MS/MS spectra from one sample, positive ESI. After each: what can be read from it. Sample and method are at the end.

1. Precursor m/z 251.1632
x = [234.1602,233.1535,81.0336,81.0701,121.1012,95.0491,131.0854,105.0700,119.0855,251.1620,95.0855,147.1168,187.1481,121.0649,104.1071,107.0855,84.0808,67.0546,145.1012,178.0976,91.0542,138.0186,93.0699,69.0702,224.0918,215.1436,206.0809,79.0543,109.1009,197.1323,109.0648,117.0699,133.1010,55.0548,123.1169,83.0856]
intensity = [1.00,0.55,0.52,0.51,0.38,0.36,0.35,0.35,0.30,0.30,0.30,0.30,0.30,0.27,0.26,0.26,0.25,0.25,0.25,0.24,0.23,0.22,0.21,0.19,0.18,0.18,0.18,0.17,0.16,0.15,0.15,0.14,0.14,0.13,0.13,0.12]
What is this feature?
Neutral losses: H2O to 233.1535, 3 H2O to 197.1323, CH2O2 + H2O to 187.1481. Small ions: 147.1168 C11H15+, 145.1012 C11H13+, 131.0854 C10H11+, 123.1169 C9H15+, 121.0649 C8H9O+, 119.0855 C9H11+, 117.0699 C9H9+, 109.1009 C8H13+, 109.0648 C7H9O+, 107.0855 C8H11+, 105.0700 C8H9+, 104.1071 C5H14NO+, 95.0855 C7H11+, 93.0699 C7H9+, 91.0542 C7H7+, 84.0808 C5H10N+, 83.0856 C6H11+, 81.0701 C6H9+, 81.0336 C5H5O+, 79.0543 C6H7+, 69.0702 C5H9+, 67.0546 C5H7+, 55.0548 C4H7+. Commonly read as 104.1071 (choline), 91.0542 (benzyl or tropylium), 84.0808 (lysine or pipecolate immonium), though other structures fit. No confident formula. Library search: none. RT = 3.0 min

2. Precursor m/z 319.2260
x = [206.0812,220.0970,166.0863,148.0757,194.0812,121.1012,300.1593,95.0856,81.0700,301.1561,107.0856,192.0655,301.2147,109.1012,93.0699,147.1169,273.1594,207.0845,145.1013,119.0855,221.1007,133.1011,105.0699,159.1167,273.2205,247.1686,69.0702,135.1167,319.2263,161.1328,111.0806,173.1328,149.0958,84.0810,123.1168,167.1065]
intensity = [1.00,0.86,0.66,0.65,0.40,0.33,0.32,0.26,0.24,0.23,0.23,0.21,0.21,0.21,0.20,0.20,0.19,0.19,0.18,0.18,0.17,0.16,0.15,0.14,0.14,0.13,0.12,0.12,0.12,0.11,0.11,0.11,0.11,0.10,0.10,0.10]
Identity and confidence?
Neutral losses: H2O to 301.2147, CH2O2 to 273.2205. Small ions: 173.1328 C13H17+, 161.1328 C12H17+, 159.1167 C12H15+, 147.1169 C11H15+, 145.1013 C11H13+, 135.1167 C10H15+, 123.1168 C9H15+, 119.0855 C9H11+, 111.0806 C7H11O+, 109.1012 C8H13+, 107.0856 C8H11+, 105.0699 C8H9+, 95.0856 C7H11+, 93.0699 C7H9+, 84.0810 C5H10N+, 81.0700 C6H9+, 69.0702 C5H9+. No confident formula. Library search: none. RT = 3.0 min

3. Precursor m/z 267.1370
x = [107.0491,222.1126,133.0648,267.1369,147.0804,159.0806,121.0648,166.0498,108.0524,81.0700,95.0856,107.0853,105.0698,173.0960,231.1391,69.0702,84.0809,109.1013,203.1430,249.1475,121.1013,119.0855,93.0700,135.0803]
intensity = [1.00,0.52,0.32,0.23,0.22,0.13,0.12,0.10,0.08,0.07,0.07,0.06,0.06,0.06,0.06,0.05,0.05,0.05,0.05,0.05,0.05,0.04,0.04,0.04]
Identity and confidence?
Best ion formula, uncertain: C18H19O2+. This scan alone may not settle the call. Confidence 0.86. RT = 3.1 min.
Peak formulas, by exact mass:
  267.1369 C18H19O2+ precursor
  173.0960 C12H13O+
  159.0806 C11H11O+
  147.0804 C10H11O+
  135.0803 C9H11O+
  133.0648 C9H9O+
  121.0648 C8H9O+
  119.0855 C9H11+
  109.1013 C8H13+
  107.0853 C8H11+
  107.0491 C7H7O+
  105.0698 C8H9+
  95.0856 C7H11+
  93.0700 C7H9+
  81.0700 C6H9+
  69.0702 C5H9+
Ranked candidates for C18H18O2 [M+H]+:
  6% 4b,5,6,10b,11,12-hexahydrochrysene-2,8-diol, Oc1ccc2c(c1)CCC1c3ccc(O)cc3CCC21
  4% Oc1ccc2c(c1)CCC1(C2)Cc2ccc(O)cc2C1
  3% Oc1ccc2c(c1)CC1(CC2)Cc2ccc(O)cc2C1
  87% something else

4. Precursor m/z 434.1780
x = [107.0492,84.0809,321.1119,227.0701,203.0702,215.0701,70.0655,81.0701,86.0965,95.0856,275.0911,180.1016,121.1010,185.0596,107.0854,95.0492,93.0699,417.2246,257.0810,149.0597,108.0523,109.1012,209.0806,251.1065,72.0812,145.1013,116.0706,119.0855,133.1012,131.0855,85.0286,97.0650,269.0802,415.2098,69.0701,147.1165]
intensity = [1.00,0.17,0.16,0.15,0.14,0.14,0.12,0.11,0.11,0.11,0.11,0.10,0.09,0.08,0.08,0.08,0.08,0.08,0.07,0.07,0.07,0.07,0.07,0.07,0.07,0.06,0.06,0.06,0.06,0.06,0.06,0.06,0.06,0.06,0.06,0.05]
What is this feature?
Best ion formula, uncertain: C22H28NO8+. This scan alone may not settle the call. Confidence 0.67. RT = 3.0 min.
Peak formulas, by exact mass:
  321.1119 C20H17O4+
  275.0911 C15H15O5+
  269.0802 C16H13O4+
  257.0810 C15H13O4+
  251.1065 C17H15O2+
  227.0701 C14H11O3+
  215.0701 C13H11O3+
  209.0806 C11H13O4+
  203.0702 C12H11O3+
  185.0596 C12H9O2+
  180.1016 C10H14NO2+
  149.0597 C9H9O2+
  147.1165 C11H15+
  145.1013 C11H13+
  131.0855 C10H11+
  119.0855 C9H11+
  109.1012 C8H13+
  107.0854 C8H11+
  107.0492 C7H7O+
  97.0650 C6H9O+
  95.0856 C7H11+
  95.0492 C6H7O+
  93.0699 C7H9+
  85.0286 C4H5O2+
  81.0701 C6H9+
  69.0701 C5H9+

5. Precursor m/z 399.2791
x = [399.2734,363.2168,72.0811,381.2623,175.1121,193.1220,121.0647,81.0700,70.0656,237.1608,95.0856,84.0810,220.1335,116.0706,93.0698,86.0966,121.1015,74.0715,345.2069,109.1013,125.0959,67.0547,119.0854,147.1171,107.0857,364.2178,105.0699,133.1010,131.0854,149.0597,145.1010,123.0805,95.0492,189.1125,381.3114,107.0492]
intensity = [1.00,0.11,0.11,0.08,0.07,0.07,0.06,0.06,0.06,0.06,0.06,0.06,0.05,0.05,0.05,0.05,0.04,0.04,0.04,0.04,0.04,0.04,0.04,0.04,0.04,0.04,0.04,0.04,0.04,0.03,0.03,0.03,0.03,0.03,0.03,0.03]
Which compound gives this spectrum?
Small ions: 147.1171 C11H15+, 145.1010 C11H13+, 131.0854 C10H11+, 123.0805 C8H11O+, 119.0854 C9H11+, 116.0706 C5H10NO2+, 109.1013 C8H13+, 107.0857 C8H11+, 107.0492 C7H7O+, 105.0699 C8H9+, 95.0856 C7H11+, 95.0492 C6H7O+, 93.0698 C7H9+, 86.0966 C5H12N+, 84.0810 C5H10N+, 81.0700 C6H9+, 74.0715 C2H8N3+, 72.0811 C4H10N+, 70.0656 C4H8N+, 67.0547 C5H7+. Commonly read as 86.0966 (leucine or isoleucine immonium), 84.0810 (lysine or pipecolate immonium), 70.0656 (proline immonium), though other structures fit. No confident formula. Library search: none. RT = 3.1 min

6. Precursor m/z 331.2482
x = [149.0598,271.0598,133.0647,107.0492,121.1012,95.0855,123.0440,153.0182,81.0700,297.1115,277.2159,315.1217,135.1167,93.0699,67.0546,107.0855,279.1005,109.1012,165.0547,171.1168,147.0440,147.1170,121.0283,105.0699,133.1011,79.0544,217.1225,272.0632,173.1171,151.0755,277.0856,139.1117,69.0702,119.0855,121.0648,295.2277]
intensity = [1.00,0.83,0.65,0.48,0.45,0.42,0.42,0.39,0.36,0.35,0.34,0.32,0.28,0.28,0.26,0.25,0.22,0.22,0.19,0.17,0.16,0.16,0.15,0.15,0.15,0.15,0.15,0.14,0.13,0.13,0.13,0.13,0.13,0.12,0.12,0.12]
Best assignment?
Best ion formula, uncertain: C18H35O5+. Confidence 0.50. RT = 3.0 min.
Peak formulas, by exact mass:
  295.2277 C18H31O3+
  277.2159 C18H29O2+
  173.1171 C9H17O3+
  171.1168 C13H15+
  151.0755 C9H11O2+
  149.0598 C9H9O2+
  147.1170 C11H15+
  139.1117 C9H15O+
  135.1167 C10H15+
  133.0647 C9H9O+
  123.0440 C7H7O2+
  121.0648 C8H9O+
  121.0283 C7H5O2+
  119.0855 C9H11+
  109.1012 C8H13+
  107.0855 C8H11+
  107.0492 C7H7O+
  105.0699 C8H9+
  95.0855 C7H11+
  93.0699 C7H9+
  81.0700 C6H9+
  79.0544 C6H7+
  69.0702 C5H9+
  67.0546 C5H7+

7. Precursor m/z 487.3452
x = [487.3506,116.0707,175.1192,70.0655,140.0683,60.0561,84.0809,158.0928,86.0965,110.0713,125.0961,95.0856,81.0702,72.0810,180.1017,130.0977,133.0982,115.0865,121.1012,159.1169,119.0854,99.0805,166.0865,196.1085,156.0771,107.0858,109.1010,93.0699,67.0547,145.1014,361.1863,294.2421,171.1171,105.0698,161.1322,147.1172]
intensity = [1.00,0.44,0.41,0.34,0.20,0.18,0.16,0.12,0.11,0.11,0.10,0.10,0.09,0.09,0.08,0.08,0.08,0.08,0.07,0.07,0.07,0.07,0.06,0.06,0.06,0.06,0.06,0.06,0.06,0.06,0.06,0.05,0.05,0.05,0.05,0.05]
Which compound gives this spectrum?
Small ions: 171.1171 C13H15+, 161.1322 C12H17+, 159.1169 C12H15+, 147.1172 C11H15+, 145.1014 C11H13+, 125.0961 C8H13O+, 119.0854 C9H11+, 116.0707 C5H10NO2+, 115.0865 C5H11N2O+, 109.1010 C8H13+, 107.0858 C8H11+, 105.0698 C8H9+, 95.0856 C7H11+, 93.0699 C7H9+, 86.0965 C5H12N+, 84.0809 C5H10N+, 81.0702 C6H9+, 72.0810 C4H10N+, 70.0655 C4H8N+, 67.0547 C5H7+. Commonly read as 86.0965 (leucine or isoleucine immonium), 84.0809 (lysine or pipecolate immonium), 70.0655 (proline immonium), though other structures fit. No confident formula. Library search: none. RT = 2.9 min

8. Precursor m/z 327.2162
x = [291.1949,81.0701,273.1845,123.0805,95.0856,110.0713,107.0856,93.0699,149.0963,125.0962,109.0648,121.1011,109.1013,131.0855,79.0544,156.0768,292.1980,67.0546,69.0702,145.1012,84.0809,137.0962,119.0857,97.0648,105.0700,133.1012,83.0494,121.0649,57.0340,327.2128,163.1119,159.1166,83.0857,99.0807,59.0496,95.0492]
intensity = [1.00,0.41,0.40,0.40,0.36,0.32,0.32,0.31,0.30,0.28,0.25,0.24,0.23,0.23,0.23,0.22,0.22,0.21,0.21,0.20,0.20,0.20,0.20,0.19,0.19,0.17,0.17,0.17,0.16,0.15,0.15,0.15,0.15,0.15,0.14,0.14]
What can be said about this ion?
Neutral losses: 2 H2O to 291.1949, 3 H2O to 273.1845. Small ions: 163.1119 C11H15O+, 149.0963 C10H13O+, 137.0962 C9H13O+, 125.0962 C8H13O+, 123.0805 C8H11O+, 121.0649 C8H9O+, 119.0857 C9H11+, 109.1013 C8H13+, 107.0856 C8H11+, 105.0700 C8H9+, 99.0807 C6H11O+, 97.0648 C6H9O+, 95.0856 C7H11+, 95.0492 C6H7O+, 93.0699 C7H9+, 84.0809 C5H10N+, 83.0857 C6H11+, 83.0494 C5H7O+, 81.0701 C6H9+, 79.0544 C6H7+, 69.0702 C5H9+, 67.0546 C5H7+, 59.0496 C3H7O+, 57.0340 C3H5O+. Commonly read as 84.0809 (lysine or pipecolate immonium), though other structures fit. No confident formula. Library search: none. RT = 2.9 min

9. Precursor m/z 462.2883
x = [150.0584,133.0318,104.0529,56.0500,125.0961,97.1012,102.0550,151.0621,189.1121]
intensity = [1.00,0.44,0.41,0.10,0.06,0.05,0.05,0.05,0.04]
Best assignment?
Best ion formula, uncertain: C23H44NO6S+. Confidence 0.72. RT = 2.9 min.
Peak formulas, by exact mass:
  189.1121 C9H17O4+
  150.0584 C5H12NO2S+
  133.0318 C5H9O2S+
  125.0961 C8H13O+
  104.0529 C4H10NS+
  102.0550 C4H8NO2+
  97.1012 C7H13+
  56.0500 C3H6N+

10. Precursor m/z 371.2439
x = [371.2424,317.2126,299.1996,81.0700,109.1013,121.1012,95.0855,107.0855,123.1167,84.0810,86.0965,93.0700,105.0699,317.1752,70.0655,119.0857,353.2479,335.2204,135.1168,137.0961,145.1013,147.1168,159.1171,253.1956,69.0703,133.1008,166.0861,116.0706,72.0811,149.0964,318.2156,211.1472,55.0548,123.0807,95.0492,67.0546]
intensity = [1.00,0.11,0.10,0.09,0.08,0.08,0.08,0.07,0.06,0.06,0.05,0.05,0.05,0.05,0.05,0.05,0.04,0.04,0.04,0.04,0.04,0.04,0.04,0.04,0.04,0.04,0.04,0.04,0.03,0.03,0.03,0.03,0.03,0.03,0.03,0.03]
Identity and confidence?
Neutral losses: 3 H2O to 317.2126. Small ions: 159.1171 C12H15+, 149.0964 C10H13O+, 147.1168 C11H15+, 145.1013 C11H13+, 137.0961 C9H13O+, 135.1168 C10H15+, 123.1167 C9H15+, 123.0807 C8H11O+, 119.0857 C9H11+, 116.0706 C5H10NO2+, 109.1013 C8H13+, 107.0855 C8H11+, 105.0699 C8H9+, 95.0855 C7H11+, 95.0492 C6H7O+, 93.0700 C7H9+, 86.0965 C5H12N+, 84.0810 C5H10N+, 81.0700 C6H9+, 72.0811 C4H10N+, 70.0655 C4H8N+, 69.0703 C5H9+, 67.0546 C5H7+, 55.0548 C4H7+. Commonly read as 86.0965 (leucine or isoleucine immonium), 84.0810 (lysine or pipecolate immonium), 70.0655 (proline immonium), though other structures fit. No confident formula. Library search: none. RT = 2.9 min

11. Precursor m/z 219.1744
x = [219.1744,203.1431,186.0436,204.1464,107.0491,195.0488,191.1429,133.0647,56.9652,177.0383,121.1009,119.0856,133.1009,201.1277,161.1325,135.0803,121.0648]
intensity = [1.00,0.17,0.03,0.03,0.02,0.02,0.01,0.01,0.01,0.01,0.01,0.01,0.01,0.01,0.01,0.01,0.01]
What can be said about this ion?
Best ion formula, uncertain: C15H23O+. Confidence 0.74. RT = 3.0 min.
Peak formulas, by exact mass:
  219.1744 C15H23O+ precursor
  203.1431 C14H19O+
  191.1429 C13H19O+
  161.1325 C12H17+
  135.0803 C9H11O+
  133.0647 C9H9O+
  121.0648 C8H9O+
  119.0856 C9H11+
  107.0491 C7H7O+
Ranked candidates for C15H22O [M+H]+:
  38% 3,5-Di-tert-butylbenzaldehyde, CC(C)(C)c1cc(C=O)cc(C(C)(C)C)c1
  62% something else

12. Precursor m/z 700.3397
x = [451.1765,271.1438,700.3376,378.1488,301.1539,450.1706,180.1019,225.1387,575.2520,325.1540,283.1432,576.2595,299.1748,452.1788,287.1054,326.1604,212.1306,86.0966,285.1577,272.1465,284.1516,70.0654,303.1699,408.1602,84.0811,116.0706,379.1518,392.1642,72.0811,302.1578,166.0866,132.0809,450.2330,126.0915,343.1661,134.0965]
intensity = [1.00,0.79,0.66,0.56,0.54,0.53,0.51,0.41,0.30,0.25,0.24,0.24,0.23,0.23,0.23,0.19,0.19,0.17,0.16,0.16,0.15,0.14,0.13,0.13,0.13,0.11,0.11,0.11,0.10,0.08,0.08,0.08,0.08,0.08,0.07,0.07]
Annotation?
Small ions: 134.0965 C9H12N+, 132.0809 C9H10N+, 126.0915 C7H12NO+, 116.0706 C5H10NO2+, 86.0966 C5H12N+, 84.0811 C5H10N+, 72.0811 C4H10N+, 70.0654 C4H8N+. Commonly read as 86.0966 (leucine or isoleucine immonium), though other structures fit. No confident formula. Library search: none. RT = 3.2 min

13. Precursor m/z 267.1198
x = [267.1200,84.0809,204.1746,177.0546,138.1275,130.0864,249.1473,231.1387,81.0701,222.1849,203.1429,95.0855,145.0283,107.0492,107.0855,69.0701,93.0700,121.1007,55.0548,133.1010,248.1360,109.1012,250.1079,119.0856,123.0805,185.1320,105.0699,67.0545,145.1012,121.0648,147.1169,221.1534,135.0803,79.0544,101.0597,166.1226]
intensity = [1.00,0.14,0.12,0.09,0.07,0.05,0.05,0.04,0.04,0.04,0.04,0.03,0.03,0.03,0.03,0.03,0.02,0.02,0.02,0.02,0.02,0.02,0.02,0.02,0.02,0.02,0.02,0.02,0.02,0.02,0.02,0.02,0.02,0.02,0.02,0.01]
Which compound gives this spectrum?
Small ions: 130.0864 C6H12NO2+, 123.0805 C8H11O+, 109.1012 C8H13+, 107.0855 C8H11+, 105.0699 C8H9+, 95.0855 C7H11+, 93.0700 C7H9+, 84.0809 C5H10N+, 81.0701 C6H9+, 79.0544 C6H7+, 69.0701 C5H9+, 67.0545 C5H7+, 55.0548 C4H7+. Commonly read as 84.0809 (lysine or pipecolate immonium), though other structures fit. No confident formula. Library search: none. RT = 3.0 min

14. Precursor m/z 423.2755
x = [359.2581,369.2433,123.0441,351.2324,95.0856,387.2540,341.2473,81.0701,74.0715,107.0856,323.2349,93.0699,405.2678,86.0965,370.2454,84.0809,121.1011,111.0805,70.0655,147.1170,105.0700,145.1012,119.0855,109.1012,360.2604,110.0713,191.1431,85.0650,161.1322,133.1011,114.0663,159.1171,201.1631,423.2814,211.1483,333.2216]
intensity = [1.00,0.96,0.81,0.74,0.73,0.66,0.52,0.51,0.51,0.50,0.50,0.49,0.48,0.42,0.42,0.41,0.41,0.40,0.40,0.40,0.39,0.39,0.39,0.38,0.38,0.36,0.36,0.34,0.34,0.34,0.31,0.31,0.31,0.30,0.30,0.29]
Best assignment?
Neutral losses: 2 H2O to 387.2540, 3 H2O to 369.2433. Small ions: 161.1322 C12H17+, 159.1171 C12H15+, 147.1170 C11H15+, 145.1012 C11H13+, 123.0441 C7H7O2+, 119.0855 C9H11+, 111.0805 C7H11O+, 109.1012 C8H13+, 107.0856 C8H11+, 105.0700 C8H9+, 95.0856 C7H11+, 93.0699 C7H9+, 86.0965 C5H12N+, 85.0650 C5H9O+, 84.0809 C5H10N+, 81.0701 C6H9+, 74.0715 C2H8N3+, 70.0655 C4H8N+. Commonly read as 86.0965 (leucine or isoleucine immonium), 84.0809 (lysine or pipecolate immonium), 70.0655 (proline immonium), though other structures fit. No confident formula. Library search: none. RT = 3.0 min

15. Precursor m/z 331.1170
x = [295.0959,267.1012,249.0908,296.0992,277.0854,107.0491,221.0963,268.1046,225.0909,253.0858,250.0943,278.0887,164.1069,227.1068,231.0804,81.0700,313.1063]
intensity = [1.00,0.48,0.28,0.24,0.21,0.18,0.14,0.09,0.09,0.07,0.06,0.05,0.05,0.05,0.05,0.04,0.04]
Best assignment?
C18H19O6+; most likely C18H18O6 as [M+H]+. No structure assigned. Confidence 0.89. RT = 2.9 min.
Peak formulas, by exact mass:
  313.1063 C18H17O5+
  295.0959 C18H15O4+
  277.0854 C18H13O3+
  267.1012 C17H15O3+
  253.0858 C16H13O3+
  249.0908 C17H13O2+
  231.0804 C17H11O+
  227.1068 C15H15O2+
  225.0909 C15H13O2+
  221.0963 C16H13O+
  107.0491 C7H7O+
  81.0700 C6H9+
Ranked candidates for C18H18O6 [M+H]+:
  26% O=C(O)CCc1ccc(O)c(-c2cc(CCC(=O)O)ccc2O)c1
  8% O=C(O)CCc1ccc(Oc2cc(CCC(=O)O)ccc2O)cc1
  66% something else

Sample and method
Species: Mus musculus
Acquired on: Q Exactive
Study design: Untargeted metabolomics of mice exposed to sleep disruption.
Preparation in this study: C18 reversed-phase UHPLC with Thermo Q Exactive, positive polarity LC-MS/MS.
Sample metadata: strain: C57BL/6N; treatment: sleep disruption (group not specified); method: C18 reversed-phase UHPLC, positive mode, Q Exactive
Title: ONR MouseStudy
